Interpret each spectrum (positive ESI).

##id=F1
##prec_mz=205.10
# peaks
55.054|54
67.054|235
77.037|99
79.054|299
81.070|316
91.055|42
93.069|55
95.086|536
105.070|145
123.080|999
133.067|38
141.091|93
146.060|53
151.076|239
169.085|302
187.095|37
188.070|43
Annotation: Likely inorganic or metal-containing ion. This scan alone may not settle the call. Eluted at 4.3 min.

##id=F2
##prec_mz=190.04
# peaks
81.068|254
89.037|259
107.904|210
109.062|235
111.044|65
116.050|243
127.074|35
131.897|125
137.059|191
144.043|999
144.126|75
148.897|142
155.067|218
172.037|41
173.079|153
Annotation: Likely inorganic or metal-containing ion. This scan alone may not settle the call. Eluted at 4.3 min.

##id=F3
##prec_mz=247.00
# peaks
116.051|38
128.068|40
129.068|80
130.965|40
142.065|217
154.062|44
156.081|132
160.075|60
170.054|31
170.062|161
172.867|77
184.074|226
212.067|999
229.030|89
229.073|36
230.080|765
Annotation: No formula scored well. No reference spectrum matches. Eluted at 4.3 min.

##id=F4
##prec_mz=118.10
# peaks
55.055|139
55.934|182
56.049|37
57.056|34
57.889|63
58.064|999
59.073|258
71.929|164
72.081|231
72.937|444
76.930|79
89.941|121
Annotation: No formula scored well. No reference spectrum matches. Eluted at 4.2 min.

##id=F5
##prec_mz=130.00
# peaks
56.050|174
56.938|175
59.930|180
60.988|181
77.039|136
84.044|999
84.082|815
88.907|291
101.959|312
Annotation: Likely inorganic or metal-containing ion. This scan alone may not settle the call. Eluted at 4.3 min.

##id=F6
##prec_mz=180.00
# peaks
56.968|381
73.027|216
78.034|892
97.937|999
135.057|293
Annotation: Likely inorganic or metal-containing ion. This scan alone may not settle the call. Eluted at 4.3 min.

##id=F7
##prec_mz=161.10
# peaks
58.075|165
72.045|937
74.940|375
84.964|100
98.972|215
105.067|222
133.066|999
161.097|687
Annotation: Likely inorganic or metal-containing ion. This scan alone may not settle the call. Eluted at 4.3 min.

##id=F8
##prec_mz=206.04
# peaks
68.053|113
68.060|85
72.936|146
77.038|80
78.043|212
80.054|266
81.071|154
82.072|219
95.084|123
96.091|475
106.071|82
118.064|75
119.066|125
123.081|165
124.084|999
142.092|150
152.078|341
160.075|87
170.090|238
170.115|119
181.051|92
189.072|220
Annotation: Likely siloxane background ion. This scan alone may not settle the call. Eluted at 4.3 min.

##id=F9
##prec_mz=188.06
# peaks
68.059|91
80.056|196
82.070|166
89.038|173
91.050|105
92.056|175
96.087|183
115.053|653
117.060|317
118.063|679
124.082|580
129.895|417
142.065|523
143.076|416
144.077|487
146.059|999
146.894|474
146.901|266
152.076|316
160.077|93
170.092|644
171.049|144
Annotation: Likely inorganic or metal-containing ion. This scan alone may not settle the call. Eluted at 4.3 min.

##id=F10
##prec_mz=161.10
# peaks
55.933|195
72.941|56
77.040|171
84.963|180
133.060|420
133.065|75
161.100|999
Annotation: Likely inorganic or metal-containing ion. This scan alone may not settle the call. Eluted at 4.3 min.

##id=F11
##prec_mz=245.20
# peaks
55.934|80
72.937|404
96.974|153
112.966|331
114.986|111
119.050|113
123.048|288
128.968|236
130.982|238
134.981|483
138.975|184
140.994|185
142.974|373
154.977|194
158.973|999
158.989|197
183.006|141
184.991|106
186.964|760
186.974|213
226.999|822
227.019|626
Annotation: Likely inorganic or metal-containing ion. This scan alone may not settle the call. Eluted at 4.3 min.

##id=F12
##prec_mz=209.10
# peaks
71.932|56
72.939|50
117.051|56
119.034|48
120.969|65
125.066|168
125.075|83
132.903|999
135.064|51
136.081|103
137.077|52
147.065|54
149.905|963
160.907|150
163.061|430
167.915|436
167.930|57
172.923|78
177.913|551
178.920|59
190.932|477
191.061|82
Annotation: Likely inorganic or metal-containing ion. Eluted at 4.3 min.

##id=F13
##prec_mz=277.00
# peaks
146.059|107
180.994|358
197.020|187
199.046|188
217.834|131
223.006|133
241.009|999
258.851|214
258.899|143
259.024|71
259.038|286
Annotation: Likely inorganic or metal-containing ion. This scan alone may not settle the call. Eluted at 4.3 min.

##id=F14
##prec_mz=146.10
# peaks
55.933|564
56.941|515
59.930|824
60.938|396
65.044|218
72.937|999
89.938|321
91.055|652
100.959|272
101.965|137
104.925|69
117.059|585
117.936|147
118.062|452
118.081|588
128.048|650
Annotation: Likely inorganic or metal-containing ion. This scan alone may not settle the call. Eluted at 4.2 min.

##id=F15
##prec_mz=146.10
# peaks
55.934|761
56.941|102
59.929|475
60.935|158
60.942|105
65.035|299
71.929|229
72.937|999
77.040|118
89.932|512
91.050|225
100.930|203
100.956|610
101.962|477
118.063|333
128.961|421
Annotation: Likely inorganic or metal-containing ion. Eluted at 4.3 min.

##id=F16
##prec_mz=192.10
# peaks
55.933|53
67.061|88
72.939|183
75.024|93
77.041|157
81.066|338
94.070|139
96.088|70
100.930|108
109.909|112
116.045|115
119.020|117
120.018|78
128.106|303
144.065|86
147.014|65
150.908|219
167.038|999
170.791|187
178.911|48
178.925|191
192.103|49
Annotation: Likely inorganic or metal-containing ion. This scan alone may not settle the call. Eluted at 4.2 min.

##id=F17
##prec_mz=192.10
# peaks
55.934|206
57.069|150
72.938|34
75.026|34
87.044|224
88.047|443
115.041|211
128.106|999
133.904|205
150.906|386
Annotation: Likely inorganic or metal-containing ion. This scan alone may not settle the call. Eluted at 4.3 min.

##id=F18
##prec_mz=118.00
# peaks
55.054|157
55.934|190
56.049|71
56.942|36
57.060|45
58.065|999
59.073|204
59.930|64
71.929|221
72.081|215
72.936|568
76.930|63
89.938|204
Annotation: Likely inorganic or metal-containing ion. Eluted at 4.3 min.

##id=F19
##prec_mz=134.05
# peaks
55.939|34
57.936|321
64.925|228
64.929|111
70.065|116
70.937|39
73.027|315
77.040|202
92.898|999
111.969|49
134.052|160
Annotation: Likely inorganic or metal-containing ion. This scan alone may not settle the call. Eluted at 4.3 min.

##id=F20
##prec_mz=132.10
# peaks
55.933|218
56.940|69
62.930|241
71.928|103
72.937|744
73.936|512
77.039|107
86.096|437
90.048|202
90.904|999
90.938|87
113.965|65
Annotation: Fragments with one fitting formula: 86.096 C5H12N+. Possible markers: 86.096 (leucine or isoleucine immonium). No formula scored well. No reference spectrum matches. Eluted at 4.3 min.

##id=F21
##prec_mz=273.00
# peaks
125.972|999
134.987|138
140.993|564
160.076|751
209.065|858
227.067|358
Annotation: Likely inorganic or metal-containing ion. This scan alone may not settle the call. The spectrum may be mixed. Eluted at 4.3 min.

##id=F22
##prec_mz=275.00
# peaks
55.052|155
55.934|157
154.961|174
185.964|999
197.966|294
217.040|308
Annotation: Likely inorganic or metal-containing ion. This scan alone may not settle the call. Eluted at 4.3 min.

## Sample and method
Sample origin: Mus musculus
Instrument: ABI Sciex 5600 TripleTOF
Treatment: none (chow diet)
Genotype: wild type
Material: serum
This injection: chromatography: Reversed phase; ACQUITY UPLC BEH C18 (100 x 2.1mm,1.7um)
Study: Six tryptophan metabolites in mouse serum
